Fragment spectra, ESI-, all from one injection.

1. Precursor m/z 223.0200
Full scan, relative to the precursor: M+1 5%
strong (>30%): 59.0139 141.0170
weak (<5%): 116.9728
Likely salt cluster ion: C6H9O6Na2-. Confidence 0.97. Observed at 398 s. Energy setting: 77.

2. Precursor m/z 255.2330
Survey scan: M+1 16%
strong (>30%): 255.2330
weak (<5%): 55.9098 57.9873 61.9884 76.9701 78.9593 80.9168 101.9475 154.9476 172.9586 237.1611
Ion formula probably C16H31O2-. Observed at 401 s. Energy setting: 77.

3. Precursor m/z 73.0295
strong (>30%): 73.0295 [precursor]
medium (5-30%): 41.0033 [C2HO- (loss of CH4O)]
weak (<5%): 44.9982 [CHO2- (loss of C2H4)] 71.0413
The ion is C3H5O2-. Confidence 1.00. The spectrum may be mixed. Observed at 401 s. Energy setting: 77.
Candidates for C3H6O2 [M-H]-, with the chance of each: propionate, CCC(=O)O 11%; Hydroxyacetone, CC(=O)CO 4%; Methyl acetate, COC(C)=O 3%; something else 82%

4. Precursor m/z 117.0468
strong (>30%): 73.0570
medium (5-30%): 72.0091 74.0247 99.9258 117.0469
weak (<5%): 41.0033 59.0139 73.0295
Ion formula probably C5H7O3-. What was isolated is the M+2 isotope of that ion. Observed at 402 s. Energy setting: 77.

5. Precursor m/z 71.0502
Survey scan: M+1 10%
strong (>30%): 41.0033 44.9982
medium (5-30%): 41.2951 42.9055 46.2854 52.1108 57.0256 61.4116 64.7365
Ion formula probably C4H7O-. Much of the strong signal is not assigned to this ion. Observed at 403 s. Energy setting: 77.

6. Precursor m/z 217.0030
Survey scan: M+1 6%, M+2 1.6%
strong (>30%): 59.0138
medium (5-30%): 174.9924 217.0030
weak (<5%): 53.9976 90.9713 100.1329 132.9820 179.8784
Precursor loses C2H2O to 174.9924. Small ions: 59.0138 C2H3O2-. Observed at 404 s. Energy setting: 77.

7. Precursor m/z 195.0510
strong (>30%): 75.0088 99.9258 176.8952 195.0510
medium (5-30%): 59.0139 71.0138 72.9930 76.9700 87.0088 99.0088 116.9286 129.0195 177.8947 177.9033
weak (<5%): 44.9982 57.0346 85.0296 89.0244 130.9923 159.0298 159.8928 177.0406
Likely Gluconic acid, O=C(O)C(O)C(O)C(O)C(O)CO or a close isomer (C6H12O7, [M-H]-). The spectrum may be mixed. Observed at 405 s. Energy setting: 77.

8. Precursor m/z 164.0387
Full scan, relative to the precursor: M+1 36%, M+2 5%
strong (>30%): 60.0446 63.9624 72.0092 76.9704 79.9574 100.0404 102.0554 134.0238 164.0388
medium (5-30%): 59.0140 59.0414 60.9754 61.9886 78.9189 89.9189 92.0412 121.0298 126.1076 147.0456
Small ions: 100.0404 C4H6NO2-, 72.0092 C2H2NO2-, 59.0140 C2H3O2-. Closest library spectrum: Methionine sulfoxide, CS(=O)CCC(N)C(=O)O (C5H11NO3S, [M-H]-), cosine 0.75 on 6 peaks; too weak to name it. Observed at 405 s. Energy setting: 77.

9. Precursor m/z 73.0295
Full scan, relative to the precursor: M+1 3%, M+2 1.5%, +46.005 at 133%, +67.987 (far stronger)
strong (>30%): 73.0295 [precursor]
weak (<5%): 44.9982 [CHO2- (loss of C2H4)] 51.6353 66.9223
The ion is C3H5O2-. A better scan would help confirm this. Confidence 0.98. Observed at 406 s. Energy setting: 77.
Candidates for C3H6O2 [M-H]-, with the chance of each: propionate, CCC(=O)O 10%; Hydroxyacetone, CC(=O)CO 4%; Methyl acetate, COC(C)=O 3%; something else 83%

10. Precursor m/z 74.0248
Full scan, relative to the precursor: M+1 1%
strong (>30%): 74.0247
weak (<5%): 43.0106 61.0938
The ion is C2H4NO2-. A better scan would help confirm this. Observed at 407 s. Energy setting: 77.

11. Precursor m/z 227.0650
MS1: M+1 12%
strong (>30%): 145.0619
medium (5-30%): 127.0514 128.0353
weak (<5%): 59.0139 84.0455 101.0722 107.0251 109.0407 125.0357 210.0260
Small ions: 145.0619 C5H9N2O3-, 128.0353 C5H6NO3-, 127.0514 C5H7N2O2-. Observed at 408 s. Energy setting: 77.

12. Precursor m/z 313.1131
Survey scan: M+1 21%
strong (>30%): 145.0620 [C5H9N2O3-]
medium (5-30%): 127.0514 [C5H7N2O2-] 128.0354 [C5H6NO3-]
weak (<5%): 61.9883 84.0455 101.0722 109.0409 125.0357 146.0654 313.1134 [precursor]
Ion formula probably C12H17N4O6-. Confidence 0.54. Observed at 408 s. Energy setting: 77.

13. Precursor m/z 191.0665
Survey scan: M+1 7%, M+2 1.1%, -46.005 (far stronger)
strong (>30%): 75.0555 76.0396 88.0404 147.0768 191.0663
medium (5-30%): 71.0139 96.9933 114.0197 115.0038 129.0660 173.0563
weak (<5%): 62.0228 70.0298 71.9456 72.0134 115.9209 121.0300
Precursor loses CO2 to 147.0768. Small ions: 115.0038 C4H3O4-, 114.0197 C4H4NO3-, 88.0404 C3H6NO2-, 71.0139 C3H3O2-. Observed at 408 s. Energy setting: 77.

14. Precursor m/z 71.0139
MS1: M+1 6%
strong (>30%): 71.0139 [precursor]
weak (<5%): 41.0033 [C2HO- (loss of CH2O)] 49.9050
The ion is C3H3O2-. A better scan would help confirm this. Confidence 0.95. Observed at 409 s. Energy setting: 77.
Candidates for C3H4O2 [M-H]-, with the chance of each: Acrylic acid, C=CC(=O)O 23%; something else 77%

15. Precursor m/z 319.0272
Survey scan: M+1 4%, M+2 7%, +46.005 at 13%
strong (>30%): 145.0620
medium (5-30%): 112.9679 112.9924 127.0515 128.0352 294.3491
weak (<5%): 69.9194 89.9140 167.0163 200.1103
Ranked ion formulas (unconfirmed): C9H12N4O5PS- 0.40. Observed at 410 s. Energy setting: 77.

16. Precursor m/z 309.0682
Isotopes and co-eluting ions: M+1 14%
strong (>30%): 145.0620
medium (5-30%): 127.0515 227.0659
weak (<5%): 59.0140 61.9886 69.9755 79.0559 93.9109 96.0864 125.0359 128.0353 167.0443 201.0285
Small ions: 127.0515 C5H7N2O2-. Ranked ion formulas (unconfirmed): C17H10FN2O3- 0.46; C10H18N2O5PS- 0.22. Observed at 410 s. Energy setting: 77.

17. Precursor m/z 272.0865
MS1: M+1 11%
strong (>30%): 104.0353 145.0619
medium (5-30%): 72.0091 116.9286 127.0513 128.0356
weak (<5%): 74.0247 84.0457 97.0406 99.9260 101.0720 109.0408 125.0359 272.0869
Small ions: 145.0619 C5H9N2O3-, 128.0356 C5H6NO3-, 127.0513 C5H7N2O2-, 104.0353 C3H6NO3-, 72.0091 C2H2NO2-. Observed at 410 s. Energy setting: 77.

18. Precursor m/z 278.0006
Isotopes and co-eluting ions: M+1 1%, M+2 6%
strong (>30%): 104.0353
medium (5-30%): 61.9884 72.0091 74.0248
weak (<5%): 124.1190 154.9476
Ranked ion formulas (unconfirmed): C7H9N3O5PS- 0.75. Assuming C7H9N3O5PS-: fragments: 74.0248 C2H4NO2-, 72.0091 C2H2NO2-. Observed at 410 s. Energy setting: 77.

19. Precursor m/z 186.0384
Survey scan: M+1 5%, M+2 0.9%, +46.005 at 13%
strong (>30%): 104.0354 [C3H6NO3- (loss of C2H3NaO2)]
medium (5-30%): 72.0091 [C2H2NO2-] 74.0248 [C2H4NO2- glycinate]
weak (<5%): 59.0138
[M-H+HCOONa]- of C4H9NO3, probably threonine, CC(O)C(N)C(=O)O. Another ion of the same compound would help confirm this. Confidence 0.75. Observed at 411 s. Energy setting: 77.

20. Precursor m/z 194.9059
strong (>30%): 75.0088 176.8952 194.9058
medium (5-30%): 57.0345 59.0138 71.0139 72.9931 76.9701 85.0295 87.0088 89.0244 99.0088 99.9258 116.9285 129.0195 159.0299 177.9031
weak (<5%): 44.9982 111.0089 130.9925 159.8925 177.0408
Reads as inorganic or metal-containing ion. A better scan would help confirm this. Confidence 0.78. The spectrum may be mixed. Observed at 411 s. Energy setting: 77.

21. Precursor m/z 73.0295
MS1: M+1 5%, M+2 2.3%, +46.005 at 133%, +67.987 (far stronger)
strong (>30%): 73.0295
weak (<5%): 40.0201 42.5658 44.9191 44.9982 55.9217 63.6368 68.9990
The ion is C3H5O2-. Observed at 412 s. Energy setting: 77.

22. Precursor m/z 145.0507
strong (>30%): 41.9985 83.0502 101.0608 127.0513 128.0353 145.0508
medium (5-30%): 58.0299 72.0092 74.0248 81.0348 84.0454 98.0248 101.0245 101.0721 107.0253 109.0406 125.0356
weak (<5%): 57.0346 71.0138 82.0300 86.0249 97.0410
The ion is C6H9O4-. The spectrum may be mixed. Observed at 415 s. Energy setting: 77.

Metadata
Organism: Mus musculus
Mass spectrometer: Thermo orbitrap exploris 240
Study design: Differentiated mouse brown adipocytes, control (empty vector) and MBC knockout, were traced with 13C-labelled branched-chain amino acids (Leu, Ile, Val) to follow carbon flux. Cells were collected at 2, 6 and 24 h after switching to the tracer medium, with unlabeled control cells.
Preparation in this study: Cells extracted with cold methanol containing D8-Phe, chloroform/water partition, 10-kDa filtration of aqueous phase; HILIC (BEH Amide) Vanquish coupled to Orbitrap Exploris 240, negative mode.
This injection: treatment: 13C-labelled BCAA (Leu, Ile, Val) tracer; material: differentiated brown adipocytes; time: 2 h; genotype: MBC knockout
Data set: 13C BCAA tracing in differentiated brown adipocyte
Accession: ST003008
